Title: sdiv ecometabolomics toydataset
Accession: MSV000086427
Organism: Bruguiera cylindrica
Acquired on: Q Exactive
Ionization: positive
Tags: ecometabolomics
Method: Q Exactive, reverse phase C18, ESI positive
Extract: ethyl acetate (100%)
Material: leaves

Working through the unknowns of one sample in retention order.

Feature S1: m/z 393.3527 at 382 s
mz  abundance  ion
55.055  19  C4H7+
57.071  20  C4H9+
69.071  29  C5H9+
71.087  9  C5H11+
81.071  32  C6H9+
83.087  100  C6H11+
95.086  13  C7H11+
97.102  10  C7H13+
105.071  6  C8H9+
107.086  9  C8H11+
109.102  10  C8H13+
119.086  5  C9H11+
121.102  6
123.118  5  C9H15+
133.102  9  C10H13+
145.102  10  C11H13+
147.117  7  C11H15+
149.133  5  C11H17+
157.102  11  C12H13+
159.117  12  C12H15+
161.133  5  C12H17+
187.149  5  C14H19+
201.164  5  C15H21+ loss of C14H24
239.180  6  C18H23+ loss of C11H22
253.196  7  C19H25+ loss of C10H20
295.243  5  C22H31+ loss of C7H14
309.260  6  C23H33+ loss of C6H12
393.353  58  C29H45+ (precursor)
ID: Best ion formula, uncertain: C29H45+. Estimated probability 0.83.
Chance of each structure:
  7alpha-Hydroxystigmasterol, CCC(C=CC(C)C1CCC2C3C(O)C=C4CC(O)CCC4(C)C3CCC12C)C(C)C as [M+H-2H2O]+, p=0.08
  CCC(C=CC(C)C1CCC2C3C=CC4=CC=CCC4(C)C3CCC12C)C(C)C as [M+H]+, p=0.05
  CCC(C=CC(C)C1CCC2C3CC=C4CC(O)CC(O)C4(C)C3CCC12C)C(C)C as [M+H-2H2O]+, p=0.05
  none of these, p=0.82

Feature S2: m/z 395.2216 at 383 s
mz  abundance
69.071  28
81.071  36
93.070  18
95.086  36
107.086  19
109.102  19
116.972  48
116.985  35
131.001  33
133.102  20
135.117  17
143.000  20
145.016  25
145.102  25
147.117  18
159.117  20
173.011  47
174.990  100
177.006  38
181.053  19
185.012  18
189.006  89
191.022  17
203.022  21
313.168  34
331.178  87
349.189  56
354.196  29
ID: By mass alone: 159.117 C12H15+, 147.117 C11H15+, 145.102 C11H13+, 135.117 C10H15+, 133.102 C10H13+, 109.102 C8H13+, 107.086 C8H11+, 95.086 C7H11+, 93.070 C7H9+, 81.071 C6H9+, 69.071 C5H9+.

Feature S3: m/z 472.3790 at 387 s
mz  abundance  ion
69.071  10  C5H9+
81.070  14  C6H9+
93.071  5  C7H9+
95.086  50  C7H11+
107.086  21  C8H11+
109.101  40  C8H13+
121.101  23
123.117  37  C9H15+
133.101  5  C10H13+
135.117  14  C10H15+
137.132  18  C10H17+
147.116  15
149.132  23  C11H17+
161.132  20
163.147  16
175.148  14  C13H19+
191.179  9  C14H23+
203.180  20  C15H23+
205.195  44  C15H25+
217.194  17
222.186  5  C14H24NO+
367.335  11
409.347  13  C29H45O+ loss of CH5NO2
426.372  82
427.357  96  C29H47O2+ loss of CH3NO
454.367  100  C30H48NO2+ loss of H2O
455.352  10  C30H47O3+ loss of NH3
472.379  64  C30H50NO3+ (precursor)
ID: C30H50NO3+; most likely C30H49NO3 as [M+H]+. No structure assigned. Estimated probability 0.77.

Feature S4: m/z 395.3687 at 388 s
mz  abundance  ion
57.071  16  C4H9+
67.055  9  C5H7+
69.071  17  C5H9+
71.087  17  C5H11+
81.071  43  C6H9+
83.086  11  C6H11+
85.102  11  C6H13+
91.055  7  C7H7+
93.071  14  C7H9+
95.086  28  C7H11+
97.102  10  C7H13+
105.071  16  C8H9+
107.086  14  C8H11+
109.102  16  C8H13+
111.118  7  C8H15+
117.070  9  C9H9+
119.086  10  C9H11+
123.118  7  C9H15+
131.086  11  C10H11+
133.102  26  C10H13+
135.117  8  C10H15+
145.102  43  C11H13+
147.117  23  C11H15+
157.102  7  C12H13+
159.117  35  C12H15+
161.133  10  C12H17+
173.133  12  C13H17+
395.369  100  C29H47+ (precursor)
ID: C29H47+; most likely C29H50O2 as [M+H-2H2O]+. No structure assigned. Likely class: Steroids and steroid derivatives. Estimated probability 0.86.

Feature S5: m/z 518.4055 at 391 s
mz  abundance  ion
55.055  9  C4H7+
57.034  2
57.071  17  C4H9+
62.983  14
67.055  16  C5H7+
69.071  5  C5H9+
71.086  18  C5H11+
72.911  2
79.055  4
81.070  12  C6H9+
83.086  17  C6H11+
85.102  11  C6H13+
95.086  10  C7H11+
97.102  47  C7H13+
107.086  13  C8H11+
109.102  12  C8H13+
125.096  61  C8H13O+
135.081  3
171.102  11  C9H15O3+
189.112  43  C9H17O4+
227.128  93  C12H19O4+
245.138  38  C12H21O5+
289.162  2
313.274  47  C19H37O3+
339.024  2
378.104  5
378.147  5
483.368  100  C28H51O6+ loss of H2O + NH3
ID: Best ion formula, uncertain: C28H56NO7+.

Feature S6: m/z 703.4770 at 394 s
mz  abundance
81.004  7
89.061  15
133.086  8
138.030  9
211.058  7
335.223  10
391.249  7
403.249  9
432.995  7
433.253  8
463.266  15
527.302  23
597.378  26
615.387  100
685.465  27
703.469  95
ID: By mass alone: 138.030 C5H4N3O2+, 89.061 C4H9O2+. Formula candidates: C37H63N6O7+ 0.10.

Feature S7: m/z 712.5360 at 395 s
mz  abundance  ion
57.071  5  C4H9+
60.045  5  C2H6NO+
67.055  42  C5H7+
69.071  6  C5H9+
79.055  14  C6H7+
81.071  28  C6H9+
82.066  25  C5H8N+
83.086  5  C6H11+
91.055  13  C7H7+
93.071  8  C7H9+
94.066  8  C6H8N+
95.086  25  C7H11+
105.070  6  C8H9+
109.102  15  C8H13+
117.070  16  C9H9+
119.086  23  C9H11+
123.117  7  C9H15+
131.086  22  C10H11+
133.102  7  C10H13+
145.101  12  C11H13+
159.117  15  C12H15+
243.212  23  C18H27+
260.238  100  C18H30N+
272.257  6
278.250  7  C18H32NO+
514.461  14
532.476  34  C34H62NO3+ loss of C6H12O6
694.524  36
ID: A weak lead: HexCer 34:3;O3, C40H73NO9, [M+H]+. Estimated probability 0.66.

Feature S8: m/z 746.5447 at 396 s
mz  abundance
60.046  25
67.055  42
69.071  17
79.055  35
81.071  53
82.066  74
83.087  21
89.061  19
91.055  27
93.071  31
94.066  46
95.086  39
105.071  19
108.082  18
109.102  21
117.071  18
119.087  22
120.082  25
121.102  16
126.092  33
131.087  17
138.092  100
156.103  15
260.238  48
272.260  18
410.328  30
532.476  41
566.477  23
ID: Formula candidates: C40H76NO11+ 0.52. Top candidate: [M+H]+ of C40H75NO11. Assuming C40H76NO11+: main product ions: 532.476 C34H62NO3+, 410.328 C24H44NO4+, 272.260 C16H34NO2+, 260.238 C18H30N+, 156.103 C8H14NO2+, 138.092 C8H12NO+, 131.087 C10H11+, 126.092 C7H12NO+, 120.082 C8H10N+, 119.087 C9H11+, 117.071 C9H9+, 109.102 C8H13+, 108.082 C7H10N+, 105.071 C8H9+, 95.086 C7H11+, 94.066 C6H8N+, 93.071 C7H9+, 91.055 C7H7+, 83.087 C6H11+, 82.066 C5H8N+, 81.071 C6H9+, 79.055 C6H7+, 69.071 C5H9+.

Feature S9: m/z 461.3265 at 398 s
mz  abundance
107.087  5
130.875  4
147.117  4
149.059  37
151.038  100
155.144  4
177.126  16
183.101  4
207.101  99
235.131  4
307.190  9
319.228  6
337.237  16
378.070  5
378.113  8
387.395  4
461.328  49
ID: Best ion formula, uncertain: C28H45O5+. This ion alone may not settle the call.

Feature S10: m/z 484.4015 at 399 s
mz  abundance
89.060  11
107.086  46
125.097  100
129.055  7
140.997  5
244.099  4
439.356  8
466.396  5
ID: Formula candidates: C28H54NO5+ 0.52. Assuming C28H54NO5+: main product ions: 129.055 C6H9O3+, 125.097 C8H13O+, 107.086 C8H11+.

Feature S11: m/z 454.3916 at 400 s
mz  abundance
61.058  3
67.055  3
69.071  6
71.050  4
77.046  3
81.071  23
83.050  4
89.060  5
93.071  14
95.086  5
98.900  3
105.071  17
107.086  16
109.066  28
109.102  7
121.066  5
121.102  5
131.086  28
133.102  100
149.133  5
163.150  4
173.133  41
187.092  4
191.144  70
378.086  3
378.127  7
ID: By mass alone: 173.133 C13H17+, 133.102 C10H13+, 131.086 C10H11+, 109.102 C8H13+, 109.066 C7H9O+, 107.086 C8H11+, 105.071 C8H9+, 93.071 C7H9+, 81.071 C6H9+, 69.071 C5H9+. Formula candidates: C27H52NO4+ 0.49.

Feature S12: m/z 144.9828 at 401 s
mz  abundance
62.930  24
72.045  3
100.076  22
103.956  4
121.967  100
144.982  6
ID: Reads as inorganic or metal-containing ion. A better scan would help confirm this. Estimated probability 0.71.

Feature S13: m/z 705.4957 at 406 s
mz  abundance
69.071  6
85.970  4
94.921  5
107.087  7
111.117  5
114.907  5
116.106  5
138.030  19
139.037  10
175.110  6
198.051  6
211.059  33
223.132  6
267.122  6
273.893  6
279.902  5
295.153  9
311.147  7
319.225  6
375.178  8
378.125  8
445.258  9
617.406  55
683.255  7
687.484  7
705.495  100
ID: By mass alone: 138.030 C5H4N3O2+, 111.117 C8H15+, 107.087 C8H11+.

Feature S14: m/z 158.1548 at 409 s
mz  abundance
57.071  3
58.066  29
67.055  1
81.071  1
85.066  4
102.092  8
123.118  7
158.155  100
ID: Mass differences fit H2O + NH3 to 123.118, C4H8 to 102.092. By mass alone: 102.092 C5H12NO+, 57.071 C4H9+.

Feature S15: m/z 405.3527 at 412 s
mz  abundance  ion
69.071  15  C5H9+
81.071  12  C6H9+
95.086  20  C7H11+
107.086  11  C8H11+
109.102  8  C8H13+
111.118  10  C8H15+
119.086  7  C9H11+
121.101  11
123.117  9  C9H15+
133.102  12  C10H13+
135.117  6  C10H15+
145.102  8  C11H13+
147.117  6  C11H15+
149.133  13  C11H17+
157.102  6  C12H13+
159.117  11  C12H15+
171.118  9  C13H15+
173.133  7  C13H17+
185.133  10  C14H17+
187.149  12  C14H19+
229.196  8  C17H25+ loss of C13H20
243.212  7  C18H27+ loss of C12H18
267.211  19  C20H27+ loss of C10H18
269.228  25  C20H29+ loss of C10H16
281.227  11  C21H29+ loss of C9H16
295.242  12  C22H31+ loss of C8H14
309.257  18
405.353  100  C30H45+ (precursor)
ID: Best ion formula, uncertain: C30H45+. Estimated probability 0.89.
